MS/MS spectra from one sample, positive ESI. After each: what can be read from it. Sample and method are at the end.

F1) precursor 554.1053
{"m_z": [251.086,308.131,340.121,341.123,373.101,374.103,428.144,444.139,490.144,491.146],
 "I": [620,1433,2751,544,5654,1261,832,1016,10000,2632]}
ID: No confident formula. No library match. tR 11.6 min.

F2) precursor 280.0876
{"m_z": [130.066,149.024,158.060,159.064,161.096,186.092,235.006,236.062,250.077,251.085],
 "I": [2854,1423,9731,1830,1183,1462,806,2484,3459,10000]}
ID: Mass differences fit CH2O to 250.077. No confident formula. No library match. tR 11.6 min.

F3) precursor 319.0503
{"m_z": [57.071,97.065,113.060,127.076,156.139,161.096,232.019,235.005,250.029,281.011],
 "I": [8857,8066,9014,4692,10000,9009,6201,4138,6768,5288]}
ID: Low-mass fragments fit 127.076 C7H11O2+, 113.060 C6H9O2+, 97.065 C6H9O+, 57.071 C4H9+. No confident formula. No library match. tR 11.6 min.

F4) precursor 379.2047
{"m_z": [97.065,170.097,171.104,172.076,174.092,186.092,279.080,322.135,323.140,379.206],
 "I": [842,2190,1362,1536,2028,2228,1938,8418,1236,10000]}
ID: Low-mass fragments fit 97.065 C6H9O+. No confident formula. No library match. tR 11.6 min.

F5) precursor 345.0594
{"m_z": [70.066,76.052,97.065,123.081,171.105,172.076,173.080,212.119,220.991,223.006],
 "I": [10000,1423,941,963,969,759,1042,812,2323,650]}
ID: Low-mass fragments fit 123.081 C8H11O+, 97.065 C6H9O+, 70.066 C4H8N+. No confident formula. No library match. tR 11.6 min.

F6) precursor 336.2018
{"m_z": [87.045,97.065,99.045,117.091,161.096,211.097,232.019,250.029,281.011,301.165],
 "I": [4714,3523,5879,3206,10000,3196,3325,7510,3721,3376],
 "ion": ["C4H7O2+","C6H9O+","C5H7O2+","C6H13O2+","C11H13O+","","","","","C15H25O6+ (H2O + NH3 lost)"]}
ID: Ion formula probably C15H30NO7+. Confidence 0.57. tR 11.6 min.

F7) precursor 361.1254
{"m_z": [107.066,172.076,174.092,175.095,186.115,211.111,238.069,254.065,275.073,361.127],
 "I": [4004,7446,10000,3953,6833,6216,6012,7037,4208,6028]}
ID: No confident formula. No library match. tR 11.6 min.

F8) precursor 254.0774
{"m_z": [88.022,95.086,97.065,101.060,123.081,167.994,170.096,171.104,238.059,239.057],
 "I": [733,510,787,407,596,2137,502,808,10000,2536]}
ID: Low-mass fragments fit 97.065 C6H9O+. No confident formula. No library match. tR 11.6 min.

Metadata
Source given for the study: environmental samples
Material: fracking fluid
Method: amino acid targeted analysis
Study: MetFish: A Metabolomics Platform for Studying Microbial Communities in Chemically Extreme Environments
